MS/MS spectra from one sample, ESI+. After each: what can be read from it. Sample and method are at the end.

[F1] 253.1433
81.0706 632 C6H9+
83.0862 312 C6H11+
95.0861 999 C7H11+
97.1018 301 C7H13+
107.0859 298 C8H11+
109.0653 240 C7H9O+
109.1016 820 C8H13+
119.0858 285 C9H11+
121.1014 306 C9H13+
123.0806 282 C8H11O+
123.1170 414 C9H15+
133.1016 296 C10H13+
137.0962 285 C9H13O+
137.1324 273 C10H17+
141.0548 251 C7H9O3+
165.0549 271 C9H9O3+ (loss of C5H12O)
193.1017 225
193.1227 489 C12H17O2+ (loss of C2H4O2)
193.1588 773
197.1177 692 C11H17O3+ (loss of C3H4O)
217.1952 248
221.0964 410
221.1179 782 C13H17O3+ (loss of CH4O)
221.1527 370
225.1488 274 C13H21O3+ (loss of CO)
225.1844 266
235.1701 410
235.2058 385
Interpretation: C14H21O4+; most likely C14H20O4 as [M+H]+. No structure assigned. Estimated probability 0.78. RT 10.3 min.

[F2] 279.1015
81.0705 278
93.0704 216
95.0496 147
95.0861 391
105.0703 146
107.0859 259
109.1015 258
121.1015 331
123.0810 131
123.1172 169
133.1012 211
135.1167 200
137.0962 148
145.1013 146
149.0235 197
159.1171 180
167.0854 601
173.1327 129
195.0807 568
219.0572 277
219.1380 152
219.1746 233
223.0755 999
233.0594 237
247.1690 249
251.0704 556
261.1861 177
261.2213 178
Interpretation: Losses from the precursor: C2H4 to 251.0704, C2H6O to 233.0594. Low-mass fragments fit 149.0235 C8H5O3+, 137.0962 C9H13O+, 123.1172 C9H15+, 123.0810 C8H11O+, 121.1015 C9H13+, 109.1015 C8H13+, 107.0859 C8H11+, 105.0703 C8H9+, 95.0861 C7H11+, 95.0496 C6H7O+, 93.0704 C7H9+, 81.0705 C6H9+. Commonly read as 149.0235 (phthalate), though other structures fit. Ranked ion formulas (unconfirmed): C10H19N2O5S+, score 0.08. RT 10.2 min.

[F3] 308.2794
85.1018 200 C6H13+
89.0603 999
107.0708 62 C4H11O3+
133.0861 278
151.0966 751 C6H15O4+
291.2531 207
Interpretation: [M+NH4]+ of C16H34O4; a weak lead is 2-[2-(2-decoxyethoxy)ethoxy]ethanol, CCCCCCCCCCOCCOCCOCCO or something close to it. Class: Organooxygen compounds. Estimated probability 0.56. RT 10.4 min.
Structure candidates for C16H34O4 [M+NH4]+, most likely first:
  2-[2-(2-decoxyethoxy)ethoxy]ethanol, CCCCCCCCCCOCCOCCOCCO, p=0.56
  2-[2-[2-(8-methylnonoxy)ethoxy]ethoxy]ethanol, CC(C)CCCCCCCOCCOCCOCCO, p=0.11
  none of these, p=0.33

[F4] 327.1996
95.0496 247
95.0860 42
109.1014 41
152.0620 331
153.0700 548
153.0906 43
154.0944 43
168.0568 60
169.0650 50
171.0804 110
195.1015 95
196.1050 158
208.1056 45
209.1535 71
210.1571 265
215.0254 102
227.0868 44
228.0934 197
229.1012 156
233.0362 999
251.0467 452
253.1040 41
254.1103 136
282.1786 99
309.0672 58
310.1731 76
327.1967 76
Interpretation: Ion formula probably C17H28NO5+. What was isolated is the M+1 isotope of that ion. RT 10.2 min.

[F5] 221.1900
81.0705 70 C6H9+
83.0498 55 C5H7O+
83.0863 40 C6H11+
95.0861 70 C7H11+
97.0654 31 C6H9O+
105.0703 23 C8H9+
107.0861 28 C8H11+
109.1017 47 C8H13+
119.0858 36 C9H11+
121.1014 28 C9H13+
123.1171 200 C9H15+ (loss of C6H10O)
133.1013 42 C10H13+ (loss of C5H12O)
137.0597 65
137.0962 23 C9H13O+ (loss of C6H12)
137.1325 41 C10H17+ (loss of C5H8O)
147.1171 32 C11H15+ (loss of C4H10O)
151.1120 23 C10H15O+ (loss of C5H10)
161.0962 301
163.1479 23 C12H19+ (loss of C3H6O)
165.0547 98
165.1275 26 C11H17O+ (loss of C4H8)
175.1119 43
179.1068 42
193.1230 43
193.1588 23 C13H21O+ (loss of C2H4)
203.1067 28
203.1796 42 C15H23+ (loss of H2O)
221.1901 999 C15H25O+ precursor
Interpretation: C15H25O+; most likely C15H24O as [M+H]+. No structure assigned. Estimated probability 0.86. RT 10.5 min.

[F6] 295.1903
81.0706 482 C6H9+
85.0290 294 C4H5O2+
93.0704 372 C7H9+
95.0863 539 C7H11+
105.0701 370 C8H9+
107.0859 344 C8H11+
109.1017 379 C8H13+
111.0445 240 C6H7O2+
119.0858 333 C9H11+
121.1015 477 C9H13+
123.0805 459 C8H11O+
133.1012 411 C10H13+
135.1167 358 C10H15+
137.0964 226 C9H13O+
147.1171 243 C11H15+
161.0962 502 C11H13O+
162.0995 381
165.0913 921 C10H13O2+
175.1120 252 C12H15O+
193.1227 235 C12H17O2+
203.1069 304
204.1105 515
207.1015 446 C12H15O3+ (loss of C5H12O)
221.1170 792
221.1532 673
222.1209 999
239.1275 771
277.2167 662
Interpretation: C17H27O4+; most likely C17H26O4 as [M+H]+. No structure assigned. Estimated probability 0.86. RT 10.4 min.

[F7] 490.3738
104.1075 846 C5H14NO+
132.1021 156 C6H14NO2+
421.1359 35
426.1400 68
490.3743 999 C26H52NO7+ precursor
Interpretation: [M+H]+ of C26H51NO7; probably LDGCC 16:0, CCCCCCCCCCCCCCCC(=O)OCC(O)COC(OCC[N+](C)(C)C)C(=O)[O-] or a near isomer. Estimated probability 0.81. RT 10.3 min.
Structure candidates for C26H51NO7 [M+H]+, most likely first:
  LDGCC 16:0, CCCCCCCCCCCCCCCC(=O)OCC(O)COC(OCC[N+](C)(C)C)C(=O)[O-], p=0.81
  none of these, p=0.19

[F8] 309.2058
85.0290 823 C4H5O2+
87.0446 144 C4H7O2+
115.0393 884 C5H7O3+
119.0858 44 C9H11+
133.1013 98 C10H13+
137.0598 71 C8H9O2+
147.1171 42 C11H15+
161.0961 110 C11H13O+
165.0548 107 C9H9O3+
175.1118 341 C12H15O+
179.1068 45 C11H15O2+
193.1225 214 C12H17O2+
197.0808 71 C10H13O4+
203.1068 133
221.1173 999 C13H17O3+ (loss of C5H12O)
253.1434 511 C14H21O4+ (loss of C4H8)
277.1808 41 C17H25O3+ (loss of CH4O)
309.2076 143 C18H29O4+ precursor
Interpretation: C18H29O4+; most likely C18H28O4 as [M+H]+. No structure assigned. Estimated probability 0.83. RT 10.3 min.

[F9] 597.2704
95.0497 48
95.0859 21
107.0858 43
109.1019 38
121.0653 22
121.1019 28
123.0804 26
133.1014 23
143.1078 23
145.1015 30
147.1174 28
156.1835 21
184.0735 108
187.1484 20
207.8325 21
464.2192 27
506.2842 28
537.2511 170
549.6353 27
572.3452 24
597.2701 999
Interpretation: Losses from the precursor: C2H4O2 to 537.2511. Low-mass fragments fit 147.1174 C11H15+, 133.1014 C10H13+, 123.0804 C8H11O+, 121.1019 C9H13+, 121.0653 C8H9O+, 109.1019 C8H13+, 107.0858 C8H11+, 95.0859 C7H11+, 95.0497 C6H7O+. Ranked ion formulas (unconfirmed): C33H41O10+, score 0.33. RT 10.3 min.

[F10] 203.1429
119.0858 30 C9H11+ (loss of C5H8O)
143.0856 14 C11H11+ (loss of C3H8O)
157.1012 68 C12H13+ (loss of C2H6O)
161.0961 14 C11H13O+ (loss of C3H6)
161.1325 25 C12H17+ (loss of C2H2O)
170.1090 155 C13H14+•
185.1326 338 C14H17+ (loss of H2O)
203.1431 999 C14H19O+ precursor
Interpretation: C14H19O+; most likely C14H18O as [M+H]+. No structure assigned. Estimated probability 0.72. RT 10.4 min.

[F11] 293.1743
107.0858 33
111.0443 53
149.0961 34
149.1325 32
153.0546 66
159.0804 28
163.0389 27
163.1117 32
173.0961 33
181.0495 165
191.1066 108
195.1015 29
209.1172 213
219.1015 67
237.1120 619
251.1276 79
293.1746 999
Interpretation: C17H25O4+; most likely C17H24O4 as [M+H]+. No structure assigned. RT 10.4 min.

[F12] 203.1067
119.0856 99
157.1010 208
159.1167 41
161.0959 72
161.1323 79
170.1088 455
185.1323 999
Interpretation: Composition C13H15O2+; not identified further. RT 10.3 min.

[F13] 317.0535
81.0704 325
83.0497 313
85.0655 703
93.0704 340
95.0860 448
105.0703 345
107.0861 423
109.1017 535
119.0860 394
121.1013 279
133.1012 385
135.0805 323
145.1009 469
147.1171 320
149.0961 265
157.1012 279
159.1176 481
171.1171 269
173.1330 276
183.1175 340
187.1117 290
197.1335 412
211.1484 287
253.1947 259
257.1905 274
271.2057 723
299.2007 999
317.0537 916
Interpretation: Low-mass fragments fit 135.0805 C9H11O+, 109.1017 C8H13+, 107.0861 C8H11+, 105.0703 C8H9+, 95.0860 C7H11+, 93.0704 C7H9+, 85.0655 C5H9O+, 83.0497 C5H7O+, 81.0704 C6H9+. RT 10.4 min.

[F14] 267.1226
81.0706 261 C6H9+
95.0860 189 C7H11+
97.0654 189 C6H9O+
98.9847 999
105.0704 79 C8H9+
107.0857 125 C8H11+
109.0653 141 C7H9O+
109.1014 160 C8H13+
113.0605 99 C6H9O2+
119.0857 112 C9H11+
121.1016 98 C9H13+
123.0806 132 C8H11O+
123.1169 98 C9H15+
133.1016 93 C10H13+
137.0963 109 C9H13O+
137.1329 77 C10H17+
151.0754 128 C9H11O2+
151.1116 100 C10H15O+
155.0705 83 C8H11O3+
165.1276 88 C11H17O+
169.0862 130 C9H13O3+ (loss of C5H6O2)
179.1431 476 C12H19O+ (loss of C2O4)
183.1018 119 C10H15O3+ (loss of C4H4O2)
207.1015 174 C12H15O3+ (loss of C2H4O2)
211.0964 83 C11H15O4+ (loss of C3H4O)
211.1349 88
235.0962 167
239.1639 259
Interpretation: Ion formula probably C14H19O5+. Estimated probability 0.82. RT 10.3 min.

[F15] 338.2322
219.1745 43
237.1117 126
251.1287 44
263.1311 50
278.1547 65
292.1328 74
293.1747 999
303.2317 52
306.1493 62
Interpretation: Ion formula probably C19H32NO4+. This scan alone may not settle the call. RT 10.4 min.

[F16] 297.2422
81.0705 157 C6H9+
83.0861 101 C6H11+
88.0221 432
95.0860 283 C7H11+
107.0858 194 C8H11+
109.1015 853 C8H13+
111.0808 130 C7H11O+
116.0531 999
121.1015 223 C9H13+
123.1170 219 C9H15+
133.1011 97 C10H13+
135.1169 145 C10H15+
137.0962 381 C9H13O+
137.1324 113 C10H17+
139.1118 177 C9H15O+
148.0249 258
149.1326 370 C11H17+
151.1121 89 C10H15O+
151.1482 122 C11H19+
155.1070 92 C9H15O2+
173.1325 93
203.1795 148 C15H23+ (loss of C3H10O3)
233.2262 192
237.1276 91
243.2106 134
261.2215 173 C18H29O+ (loss of 2 H2O)
279.2318 915
297.2409 88 C18H33O3+ precursor
Interpretation: C18H33O3+; most likely C18H32O3 as [M+H]+. No structure assigned. Estimated probability 0.74. RT 10.2 min.

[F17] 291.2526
81.0707 126 C6H9+
85.1019 202 C6H13+
89.0603 661
93.0706 83 C7H9+
95.0860 157 C7H11+
105.0705 94 C8H9+
107.0863 118 C8H11+
109.1016 165 C8H13+
119.0855 131 C9H11+
121.1013 116 C9H13+
133.0865 107
133.1010 126 C10H13+
145.1016 88
147.1170 95 C11H15+
149.0967 93
151.0969 205 C6H15O4+
159.1171 106
171.1170 121
173.1332 92
175.1124 92
185.1331 84
199.1128 90
203.0892 114
217.1235 89
231.1756 87
249.1850 999
259.1701 87
273.1857 218
Interpretation: Composition C16H35O4+; not identified further. Estimated probability 0.97. RT 10.4 min.

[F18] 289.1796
81.0707 183 C6H9+
95.0862 225 C7H11+
105.0705 172 C8H9+
107.0859 209 C8H11+
109.1019 185 C8H13+
119.0855 206 C9H11+
121.1013 175 C9H13+
123.0806 179 C8H11O+
133.1013 191 C10H13+
145.1014 249
147.1169 176 C11H15+
149.0963 162 C10H13O+
159.1170 268 C12H15+
161.0958 171 C11H13O+
171.1167 210 C13H15+
173.0960 210
173.1328 200 C13H17+
175.1123 179 C12H15O+
187.1121 168 C13H15O+
189.1269 203
201.1272 186 C14H17O+ (loss of C4H8O2)
213.1275 194 C15H17O+ (loss of C3H8O2)
215.1434 175 C15H19O+ (loss of C3H6O2)
229.1586 376 C16H21O+ (loss of C2H4O2)
261.1858 181 C17H25O2+ (loss of CO)
271.1698 622 C18H23O2+ (loss of H2O)
271.2058 904
289.1801 999 C18H25O3+ precursor
Interpretation: Composition C18H25O3+; not identified further. Estimated probability 0.95. RT 10.3 min.

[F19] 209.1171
83.0498 419 C5H7O+
83.0862 175 C6H11+
93.0706 124 C7H9+
95.0861 432 C7H11+
97.0653 266 C6H9O+
107.0859 263 C8H11+
109.1015 289 C8H13+
111.0446 140 C6H7O2+ (loss of C6H10O)
111.0808 646 C7H11O+ (loss of C5H6O2)
111.1172 98 C8H15+ (loss of C4H2O3)
121.1015 149 C9H13+ (loss of C3H4O3)
123.0807 199 C8H11O+ (loss of C4H6O2)
123.1171 92 C9H15+ (loss of C3H2O3)
125.0599 75 C7H9O2+ (loss of C5H8O)
125.0963 574 C8H13O+ (loss of C4H4O2)
135.1169 297 C10H15+ (loss of C2H2O3)
139.1119 197 C9H15O+ (loss of C3H2O2)
149.1323 107
151.1480 65
153.0550 123 C8H9O3+ (loss of C4H8)
153.1275 773 C10H17O+ (loss of C2O2)
163.1112 63
166.1354 90
167.1431 999
181.1222 107 C11H17O2+ (loss of CO)
191.1068 113 C12H15O2+ (loss of H2O)
193.1223 160
209.1202 381 C12H17O3+ precursor
Interpretation: Composition C12H17O3+; not identified further. Estimated probability 0.99. RT 10.4 min.

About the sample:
Source given for the study: environmental samples
Acquired on: Q Exactive
Preparation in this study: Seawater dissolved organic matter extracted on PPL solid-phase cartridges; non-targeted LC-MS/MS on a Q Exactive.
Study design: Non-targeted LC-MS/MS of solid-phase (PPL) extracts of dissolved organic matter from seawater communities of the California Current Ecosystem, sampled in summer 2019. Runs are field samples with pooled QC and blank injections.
Extract: PPL solid-phase extraction
Setting: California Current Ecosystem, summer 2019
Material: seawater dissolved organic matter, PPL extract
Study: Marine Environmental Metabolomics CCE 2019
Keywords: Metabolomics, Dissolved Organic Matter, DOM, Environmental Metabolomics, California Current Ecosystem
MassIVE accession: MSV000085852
